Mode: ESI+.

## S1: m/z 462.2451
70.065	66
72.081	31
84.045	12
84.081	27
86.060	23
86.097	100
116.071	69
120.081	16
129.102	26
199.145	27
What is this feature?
Fragments with one fitting formula: 116.071 C5H10NO2+, 86.097 C5H12N+, 70.065 C4H8N+. Possible markers: 86.097 (leucine or isoleucine immonium), 70.065 (proline immonium). Tentative formulas, best first: C20H36N3O9+ 0.13. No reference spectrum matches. Eluted at 2.4 min.

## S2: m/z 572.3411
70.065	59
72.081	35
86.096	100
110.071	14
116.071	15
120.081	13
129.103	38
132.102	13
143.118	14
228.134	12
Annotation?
Fragments with one fitting formula: 129.103 C6H13N2O+, 86.096 C5H12N+, 70.065 C4H8N+. Possible markers: 86.096 (leucine or isoleucine immonium), 70.065 (proline immonium). No formula scored well. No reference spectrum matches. Eluted at 2.9 min.

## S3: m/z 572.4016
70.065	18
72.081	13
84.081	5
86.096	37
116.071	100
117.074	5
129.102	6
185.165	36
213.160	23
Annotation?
Tentative formulas, best first: C28H54N5O7+ 0.73. The first would be C28H53N5O7 as [M+H]+. Under C28H54N5O7+: fragment formulas: 185.165 C10H21N2O+, 116.071 C5H10NO2+, 86.096 C5H12N+. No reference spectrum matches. Eluted at 2.1 min.

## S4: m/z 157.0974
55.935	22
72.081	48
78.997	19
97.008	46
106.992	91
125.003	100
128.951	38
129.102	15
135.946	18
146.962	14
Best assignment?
Precursor loses CO to 129.102. Likely formula C7H12N2O2 ([M+H]+, ion C7H13N2O2+). Some main peaks are unassigned, so the spectrum may be mixed. Eluted at 2.2 min.

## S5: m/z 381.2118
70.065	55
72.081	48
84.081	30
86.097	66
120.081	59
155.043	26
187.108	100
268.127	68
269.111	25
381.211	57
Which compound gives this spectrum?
Ion formula probably C16H30N4NaO5+. Another ion of the same compound would help confirm this. (p = 0.67). Eluted at 2.6 min.

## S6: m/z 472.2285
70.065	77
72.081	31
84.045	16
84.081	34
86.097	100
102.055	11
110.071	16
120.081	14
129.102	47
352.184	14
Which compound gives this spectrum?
Fragments with one fitting formula: 129.102 C6H13N2O+, 86.097 C5H12N+, 70.065 C4H8N+. Possible markers: 86.097 (leucine or isoleucine immonium), 70.065 (proline immonium). Tentative formulas, best first: C21H34N3O9+ 0.25. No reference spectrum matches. Eluted at 2.5 min.

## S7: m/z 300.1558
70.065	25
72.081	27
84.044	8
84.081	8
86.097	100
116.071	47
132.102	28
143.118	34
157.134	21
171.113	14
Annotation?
Precursor loses C5H7NO3 to 171.113. Likely formula C13H21N3O5 ([M+H]+, ion C13H22N3O5+). (p = 0.71). Eluted at 2.3 min.
Candidates for C13H21N3O5 [M+H]+, with the chance of each: CCC(C)C(NC(=O)CNC(=O)C1CCC(=O)N1)C(=O)O (in silico) (13%); other (87%)

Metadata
Sample origin: Parabacteroides merdae
MS platform: Q Exactive
Preparation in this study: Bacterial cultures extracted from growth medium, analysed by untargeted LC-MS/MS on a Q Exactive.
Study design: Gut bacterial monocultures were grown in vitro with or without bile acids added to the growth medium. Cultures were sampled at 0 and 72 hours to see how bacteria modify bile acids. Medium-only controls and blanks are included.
Material: bacterial culture
Strain: G000433955 | Parabacteroides merdae CL03T12C32
Time: 72 h
Treatment: bile acids added
Dataset: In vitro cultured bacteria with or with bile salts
Keywords: Bile acids, Mono-culture
MassIVE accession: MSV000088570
